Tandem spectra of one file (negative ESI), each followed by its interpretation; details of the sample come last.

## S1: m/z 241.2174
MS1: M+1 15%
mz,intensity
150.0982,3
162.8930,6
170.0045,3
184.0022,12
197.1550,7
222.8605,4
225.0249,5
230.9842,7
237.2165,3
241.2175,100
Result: Likely formula C15H30O2 ([M-H]-, ion C15H29O2-). RT = 24.3 min Collision energy 40.

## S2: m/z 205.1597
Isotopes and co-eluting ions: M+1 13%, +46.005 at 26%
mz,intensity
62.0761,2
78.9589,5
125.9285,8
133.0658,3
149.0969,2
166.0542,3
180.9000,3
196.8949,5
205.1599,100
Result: Best ion formula, uncertain: C14H21O-. This spectrum alone may not be enough to confirm it. RT = 24.3 min Collision energy 40.

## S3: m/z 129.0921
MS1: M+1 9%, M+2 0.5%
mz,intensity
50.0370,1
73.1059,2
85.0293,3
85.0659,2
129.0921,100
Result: Likely formula C7H14O2 ([M-H]-, ion C7H13O2-). (p = 0.86). RT = 24.3 min Collision energy 40.
Ranked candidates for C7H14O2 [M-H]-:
- 0.35 2-methylhexanoic acid, CCCCC(C)C(=O)O
- 0.11 CCC(C)CCC(=O)O
- 0.09 alpha-ethyl valeric acid, CCCC(CC)C(=O)O
- 0.45 something else
Annotated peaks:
- m/z 85.0293 C4H5O2- loss of C3H8
- m/z 85.0659 C5H9O- loss of C2H4O
- m/z 129.0921 C7H13O2- (precursor)

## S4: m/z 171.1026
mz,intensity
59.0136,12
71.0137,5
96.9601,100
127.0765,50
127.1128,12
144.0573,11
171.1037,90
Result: Best ion formula, uncertain: C9H15O3-. The spectrum may be mixed. RT = 24.3 min Collision energy 40.

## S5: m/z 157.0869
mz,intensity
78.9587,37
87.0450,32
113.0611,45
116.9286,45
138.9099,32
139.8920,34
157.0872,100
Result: Likely formula C8H14O3 ([M-H]-, ion C8H13O3-). The spectrum may be mixed. RT = 24.3 min Collision energy 40.

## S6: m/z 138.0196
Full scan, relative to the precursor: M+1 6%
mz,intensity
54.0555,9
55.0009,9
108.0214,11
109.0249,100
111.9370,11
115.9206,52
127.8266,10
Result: Likely formula C6H5NO3 ([M-H]-, ion C6H4NO3-). Some main peaks are unassigned, so the spectrum may be mixed. RT = 24.3 min Collision energy 40.

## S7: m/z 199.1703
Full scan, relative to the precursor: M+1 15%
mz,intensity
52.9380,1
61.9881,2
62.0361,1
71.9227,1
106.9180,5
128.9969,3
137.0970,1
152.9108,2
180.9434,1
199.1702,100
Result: Ion formula C12H23O2-; adduct and structure open. RT = 24.3 min Collision energy 40.

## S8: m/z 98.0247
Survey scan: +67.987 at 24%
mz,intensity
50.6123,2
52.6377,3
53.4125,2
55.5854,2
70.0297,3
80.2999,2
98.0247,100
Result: Ion formula C4H4NO2-; adduct and structure open. A better scan would help confirm this. RT = 24.3 min Collision energy 40.

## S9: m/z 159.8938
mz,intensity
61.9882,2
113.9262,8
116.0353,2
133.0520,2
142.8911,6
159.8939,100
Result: Likely inorganic or metal-containing ion. (p = 0.80). RT = 24.3 min Collision energy 40.

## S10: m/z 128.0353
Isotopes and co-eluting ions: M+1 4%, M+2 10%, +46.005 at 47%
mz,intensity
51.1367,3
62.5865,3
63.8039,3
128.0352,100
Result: Ion formula C5H6NO3-; adduct and structure open. A better scan would help confirm this. RT = 24.3 min Collision energy 40.

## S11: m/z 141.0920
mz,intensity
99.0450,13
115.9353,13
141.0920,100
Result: Ion formula C8H13O2-; adduct and structure open. Possibly formed in the source. The spectrum may be mixed. RT = 24.4 min Collision energy 40.

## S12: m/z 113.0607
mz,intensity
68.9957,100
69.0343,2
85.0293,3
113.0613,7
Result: Likely formula C6H10O2 ([M-H]-, ion C6H9O2-). Some main peaks are unassigned, so the spectrum may be mixed. The spectrum may be mixed. RT = 24.4 min Collision energy 40.

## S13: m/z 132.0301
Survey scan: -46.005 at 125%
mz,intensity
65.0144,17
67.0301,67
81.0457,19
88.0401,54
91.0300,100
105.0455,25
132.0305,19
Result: Ion formula C4H6NO4-; adduct and structure open. Some main peaks are unassigned, so the spectrum may be mixed. RT = 24.4 min Collision energy 40.

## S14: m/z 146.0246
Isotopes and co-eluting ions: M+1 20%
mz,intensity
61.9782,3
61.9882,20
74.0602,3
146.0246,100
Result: Ion formula C8H4NO2-; adduct and structure open. RT = 24.4 min Collision energy 40.

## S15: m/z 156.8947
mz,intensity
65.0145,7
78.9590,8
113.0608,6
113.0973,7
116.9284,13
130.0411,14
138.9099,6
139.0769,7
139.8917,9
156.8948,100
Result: Likely inorganic or metal-containing ion. (p = 0.80) The spectrum may be mixed. RT = 24.4 min Collision energy 40.

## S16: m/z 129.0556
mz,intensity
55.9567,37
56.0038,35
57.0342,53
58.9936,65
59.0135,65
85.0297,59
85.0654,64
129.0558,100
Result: Ion formula C6H9O3-; adduct and structure open. (p = 1.00) The spectrum may be mixed. RT = 24.4 min Collision energy 40.
Annotated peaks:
- m/z 57.0342 C3H5O- loss of C3H4O2
- m/z 59.0135 C2H3O2- loss of C4H6O
- m/z 85.0297 C4H5O2- loss of C2H4O
- m/z 85.0654 C5H9O- loss of CO2
- m/z 129.0558 C6H9O3- (precursor)

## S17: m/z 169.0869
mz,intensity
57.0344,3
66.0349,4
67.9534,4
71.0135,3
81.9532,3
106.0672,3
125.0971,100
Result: Likely formula C9H14O3 ([M-H]-, ion C9H13O3-). A better scan would help confirm this. (p = 0.90) The spectrum may be mixed. RT = 24.5 min Collision energy 40.
Ranked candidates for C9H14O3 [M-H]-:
- 0.13 CC(=O)C1CC(C(=O)O)C1(C)C
- 0.07 2,2-dimethyl-4-oxocyclohexane-1-carboxylic acid, CC1(C)CC(=O)CCC1C(=O)O
- 0.04 3,3-dimethyl-4-oxocyclohexane-1-carboxylic acid, CC1(C)CC(C(=O)O)CCC1=O
- 0.04 2,2-dimethyl-5-oxocyclohexane-1-carboxylic acid, CC1(C)CCC(=O)CC1C(=O)O
- 0.03 1-methyl-2-oxabicyclo[2.2.2]octane-3-carboxylic acid, CC12CCC(CC1)C(C(=O)O)O2
- 0.69 something else
Annotated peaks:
- m/z 125.0971 C8H13O- loss of CO2

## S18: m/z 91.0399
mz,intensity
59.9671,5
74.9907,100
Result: Best ion formula, uncertain: C3H7O3-. A better scan would help confirm this. Some main peaks are unassigned, so the spectrum may be mixed. The spectrum may be mixed. RT = 24.5 min Collision energy 40.

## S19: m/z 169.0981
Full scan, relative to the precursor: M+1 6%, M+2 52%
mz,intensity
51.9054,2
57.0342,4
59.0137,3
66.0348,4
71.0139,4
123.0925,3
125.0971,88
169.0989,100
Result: Ion formula C8H13N2O2-; adduct and structure open. RT = 24.5 min Collision energy 40.

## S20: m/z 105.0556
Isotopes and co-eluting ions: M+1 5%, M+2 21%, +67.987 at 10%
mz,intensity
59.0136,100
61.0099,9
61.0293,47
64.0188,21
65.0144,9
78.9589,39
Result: Neutral losses: C2H6O to 59.0136. RT = 24.5 min Collision energy 40.

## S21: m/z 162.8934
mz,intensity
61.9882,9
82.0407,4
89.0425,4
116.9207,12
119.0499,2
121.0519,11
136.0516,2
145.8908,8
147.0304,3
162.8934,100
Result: Unassigned. RT = 24.5 min Collision energy 40.

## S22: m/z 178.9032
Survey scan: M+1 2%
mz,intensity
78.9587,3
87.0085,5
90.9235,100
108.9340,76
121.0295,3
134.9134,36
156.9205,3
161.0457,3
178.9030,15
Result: Likely inorganic or metal-containing ion. (p = 0.80). RT = 24.5 min Collision energy 40.

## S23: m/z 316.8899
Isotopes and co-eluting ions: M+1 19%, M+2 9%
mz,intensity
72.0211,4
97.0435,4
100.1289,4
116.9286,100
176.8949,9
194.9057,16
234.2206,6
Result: Likely inorganic or metal-containing ion. A better scan would help confirm this. (p = 0.78). RT = 24.5 min Collision energy 40.

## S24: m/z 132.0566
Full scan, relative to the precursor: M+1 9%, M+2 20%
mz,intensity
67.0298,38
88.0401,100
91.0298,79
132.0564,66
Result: Likely formula C7H7N3 ([M-H]-, ion C7H6N3-). (p = 0.76). RT = 24.5 min Collision energy 40.
Annotated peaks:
- m/z 67.0298 C3H3N2- loss of C4H3N
- m/z 91.0298 C5H3N2- loss of C2H3N
- m/z 132.0564 C7H6N3- (precursor)

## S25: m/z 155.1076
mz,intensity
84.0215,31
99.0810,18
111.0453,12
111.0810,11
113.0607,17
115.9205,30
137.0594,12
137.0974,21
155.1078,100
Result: Tentatively 4-Hydroxynonenal, CCCCCC(O)C=CC=O or a related isomer (C9H16O2, [M-H]-). (p = 0.50) The spectrum may be mixed. RT = 24.5 min Collision energy 40.
Ranked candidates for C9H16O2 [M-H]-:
- 0.35 4-Hydroxynonenal, CCCCCC(O)C=CC=O
- 0.65 something else
Annotated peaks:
- m/z 99.0810 C6H11O- loss of C3H4O
- m/z 111.0453 C6H7O2- loss of C3H8
- m/z 111.0810 C7H11O- loss of C2H4O
- m/z 113.0607 C6H9O2- loss of C3H6
- m/z 137.0974 C9H13O- loss of H2O
- m/z 155.1078 C9H15O2- (precursor)

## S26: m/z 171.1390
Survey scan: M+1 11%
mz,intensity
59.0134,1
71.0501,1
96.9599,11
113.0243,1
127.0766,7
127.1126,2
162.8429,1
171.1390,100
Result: Likely formula C10H20O2 ([M-H]-, ion C10H19O2-). RT = 24.6 min Collision energy 40.

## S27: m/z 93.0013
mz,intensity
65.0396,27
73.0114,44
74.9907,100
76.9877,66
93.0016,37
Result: Best ion formula, uncertain: C2H5O2S-. Another ion of the same compound would help confirm this. The spectrum may be mixed. RT = 24.6 min Collision energy 40.

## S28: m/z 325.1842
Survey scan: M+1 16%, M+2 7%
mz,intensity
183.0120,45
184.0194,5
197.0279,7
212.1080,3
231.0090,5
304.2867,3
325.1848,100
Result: Tentatively 4-dodecan-6-ylbenzenesulfonic acid, CCCCCCC(CCCCC)c1ccc(S(=O)(=O)O)cc1 or a related isomer (C18H30O3S, [M-H]-). (p = 0.52). RT = 24.6 min Collision energy 40.
Ranked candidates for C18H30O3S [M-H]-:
- 0.30 4-dodecan-3-ylbenzenesulfonic acid, CCCCCCCCCC(CC)c1ccc(S(=O)(=O)O)cc1
- 0.09 4-dodecan-2-ylbenzenesulfonic acid, CCCCCCCCCCC(C)c1ccc(S(=O)(=O)O)cc1
- 0.03 4-dodecan-6-ylbenzenesulfonic acid, CCCCCCC(CCCCC)c1ccc(S(=O)(=O)O)cc1
- 0.03 4-(4,6,8-trimethylnonan-3-yl)benzenesulfonic acid, CCC(c1ccc(S(=O)(=O)O)cc1)C(C)CC(C)CC(C)C
- 0.55 something else
Annotated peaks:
- m/z 183.0120 C8H7O3S-
- m/z 184.0194 C8H8O3S-•
- m/z 197.0279 C9H9O3S-
- m/z 325.1848 C18H29O3S- (precursor)

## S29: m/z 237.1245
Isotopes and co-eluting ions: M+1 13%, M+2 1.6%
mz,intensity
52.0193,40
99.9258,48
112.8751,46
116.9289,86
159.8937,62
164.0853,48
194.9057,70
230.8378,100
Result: Ion formula C12H17N2O3-; adduct and structure open. A better scan would help confirm this. Some main peaks are unassigned, so the spectrum may be mixed. RT = 24.6 min Collision energy 40.

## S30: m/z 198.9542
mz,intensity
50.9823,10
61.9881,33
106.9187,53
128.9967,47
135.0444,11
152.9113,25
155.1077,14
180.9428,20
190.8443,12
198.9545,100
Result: Neutral losses: H2O to 180.9428, C2H6O to 152.9113. The spectrum may be mixed. RT = 24.6 min Collision energy 40.

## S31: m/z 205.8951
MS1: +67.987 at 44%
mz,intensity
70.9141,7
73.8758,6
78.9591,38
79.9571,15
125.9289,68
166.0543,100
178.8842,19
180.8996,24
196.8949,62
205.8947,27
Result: Likely inorganic or metal-containing ion. (p = 0.80). RT = 24.6 min Collision energy 40.

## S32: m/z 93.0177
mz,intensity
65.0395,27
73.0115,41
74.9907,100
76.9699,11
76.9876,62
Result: Neutral losses: HF to 73.0115. The spectrum may be mixed. RT = 24.6 min Collision energy 40.

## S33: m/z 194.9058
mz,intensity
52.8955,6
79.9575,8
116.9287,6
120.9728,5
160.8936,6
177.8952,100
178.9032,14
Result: Likely inorganic or metal-containing ion. (p = 0.80). RT = 24.6 min Collision energy 40.

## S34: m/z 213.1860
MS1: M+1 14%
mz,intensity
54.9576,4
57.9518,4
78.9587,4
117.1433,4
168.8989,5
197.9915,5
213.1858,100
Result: Likely formula C13H26O2 ([M-H]-, ion C13H25O2-). RT = 24.7 min Collision energy 40.

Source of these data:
MS platform: Thermo Q Exactive HF-X Orbitrap
This injection: method: data-dependent MS/MS, negative mode; run type: pooled QC; chromatography: HILIC; SeQuant ZIC- pHILIC (150 x 2.1mm,5um); material: Brain
Data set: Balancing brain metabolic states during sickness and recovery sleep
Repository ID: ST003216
